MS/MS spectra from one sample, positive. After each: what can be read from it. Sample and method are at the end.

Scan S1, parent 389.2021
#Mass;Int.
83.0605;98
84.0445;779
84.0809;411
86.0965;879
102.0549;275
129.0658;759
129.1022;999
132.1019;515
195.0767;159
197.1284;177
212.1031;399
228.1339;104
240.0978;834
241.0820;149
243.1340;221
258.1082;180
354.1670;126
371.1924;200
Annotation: Neutral losses: H2O to 371.1924. Formula candidates: C16H29N4O7+ 0.86. If right, neutral C16H28N4O7, [M+H]+. If C16H29N4O7+: peaks explained: 371.1924 C16H27N4O6+, 354.1670 C16H24N3O6+, 258.1082 C10H16N3O5+, 243.1340 C11H19N2O4+, 241.0820 C10H13N2O5+, 240.0978 C10H14N3O4+, 228.1339 C10H18N3O3+, 212.1031 C9H14N3O3+, 197.1284 C10H17N2O2+, 195.0767 C9H11N2O3+, 132.1019 C6H14NO2+, 129.1022 C6H13N2O+, 129.0658 C5H9N2O2+, 102.0549 C4H8NO2+, 86.0965 C5H12N+, 84.0809 C5H10N+, 84.0445 C4H6NO+, 83.0605 C4H7N2+. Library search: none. Elutes at 1.0 min.

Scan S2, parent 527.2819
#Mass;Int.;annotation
84.0446;267;C4H6NO+
128.0705;84;C6H10NO2+
129.1022;94;C6H13N2O+
153.1023;683;C8H13N2O+
156.0657;208;C7H10NO3+
167.1177;107;C9H15N2O+
181.0973;444;C9H13N2O2+
195.1129;101;C10H15N2O2+
199.1074;149;C9H15N2O3+
208.0718;109;C9H10N3O3+
213.0866;91;C9H13N2O4+
213.1229;136;C10H17N2O3+
215.1392;999;C10H19N2O3+
252.0976;418;C11H14N3O4+
264.1342;151;C13H18N3O3+
296.1237;270;C13H18N3O5+
298.1758;609;C14H24N3O4+
527.2788;400;C23H39N6O8+ precursor
Annotation: Best ion formula, uncertain: C23H39N6O8+. Elutes at 1.0 min.

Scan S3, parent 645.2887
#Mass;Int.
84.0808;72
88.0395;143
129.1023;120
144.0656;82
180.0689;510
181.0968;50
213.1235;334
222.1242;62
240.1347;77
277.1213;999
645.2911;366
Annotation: Low-mass fragments fit 144.0656 C6H10NO3+, 129.1023 C6H13N2O+, 88.0395 C3H6NO2+, 84.0808 C5H10N+. No formula scored well. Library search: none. Elutes at 1.0 min.

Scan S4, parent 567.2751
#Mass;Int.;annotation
191.0426;18;C7H8N2NaO3+
195.0742;18;C7H12N2NaO3+
208.0696;20;C7H11N3NaO3+
252.0946;23;
281.1218;42;C10H18N4NaO4+
283.1005;32;
294.1429;16;C12H21N3NaO4+
309.1176;17;
325.1486;38;
327.1270;51;
353.1444;19;
371.1540;45;C13H24N4NaO7+
380.1542;128;C14H23N5NaO6+
424.1803;169;C16H27N5NaO7+
468.2062;201;C18H31N5NaO8+ (C5H9NO lost)
479.2218;34;C19H32N6NaO7+ (C4H8O2 lost)
523.2484;145;C21H36N6NaO8+ (C2H4O lost)
567.2751;999;C23H40N6NaO9+ precursor
Annotation: Likely formula C23H40N6O9 ([M+Na]+, ion C23H40N6NaO9+). Elutes at 1.1 min.
Chance of each structure for C23H40N6O9 [M+Na]+: 0.18 CC(C)C(NC(=O)C1CCCN1C(=O)C(NC(=O)C(CCC(N)=O)NC(=O)C(N)C(C)O)C(C)O)C(=O)O (in silico) | 0.82 none of these

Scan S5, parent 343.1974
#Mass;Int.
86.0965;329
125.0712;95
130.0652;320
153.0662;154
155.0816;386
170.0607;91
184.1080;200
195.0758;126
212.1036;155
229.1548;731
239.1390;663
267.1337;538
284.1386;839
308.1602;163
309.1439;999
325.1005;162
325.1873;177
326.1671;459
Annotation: Neutral losses: H2O to 325.1873, H2O + NH3 to 308.1602. Low-mass fragments fit 155.0816 C7H11N2O2+, 153.0662 C7H9N2O2+, 130.0652 C9H8N+, 125.0712 C6H9N2O+, 86.0965 C5H12N+. Commonly read as 130.0652 (indole methylene), 86.0965 (leucine or isoleucine immonium), though other structures fit. No formula scored well. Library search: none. Elutes at 1.1 min.

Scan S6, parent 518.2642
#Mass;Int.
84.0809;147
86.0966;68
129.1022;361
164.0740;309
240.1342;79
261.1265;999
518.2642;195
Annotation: Low-mass fragments fit 129.1022 C6H13N2O+, 86.0966 C5H12N+, 84.0809 C5H10N+. No formula scored well. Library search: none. Elutes at 1.1 min.

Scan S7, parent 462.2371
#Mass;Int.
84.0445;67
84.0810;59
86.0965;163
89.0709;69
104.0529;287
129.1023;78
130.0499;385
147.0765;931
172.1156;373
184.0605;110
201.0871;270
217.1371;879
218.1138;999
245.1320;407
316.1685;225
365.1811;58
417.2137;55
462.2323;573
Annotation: Low-mass fragments fit 147.0765 C5H11N2O3+, 130.0499 C5H8NO3+, 129.1023 C6H13N2O+, 89.0709 C3H9N2O+, 86.0965 C5H12N+, 84.0810 C5H10N+, 84.0445 C4H6NO+. Commonly read as 86.0965 (leucine or isoleucine immonium), though other structures fit. No formula scored well. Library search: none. Elutes at 1.1 min.

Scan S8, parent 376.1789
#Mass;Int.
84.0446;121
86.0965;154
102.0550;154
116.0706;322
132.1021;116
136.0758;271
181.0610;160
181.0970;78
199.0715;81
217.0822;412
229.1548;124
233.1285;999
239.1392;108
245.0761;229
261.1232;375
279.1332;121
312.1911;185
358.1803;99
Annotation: Low-mass fragments fit 136.0758 C8H10NO+, 132.1021 C6H14NO2+, 116.0706 C5H10NO2+, 102.0550 C4H8NO2+, 86.0965 C5H12N+, 84.0446 C4H6NO+. Commonly read as 136.0758 (tyrosine immonium), 86.0965 (leucine or isoleucine immonium), though other structures fit. No formula scored well. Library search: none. Elutes at 1.1 min.

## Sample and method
Organism or sample type: Bacillus subtilis
Acquired on: Q-Exactive
Sample: genotype: wild type
Dataset: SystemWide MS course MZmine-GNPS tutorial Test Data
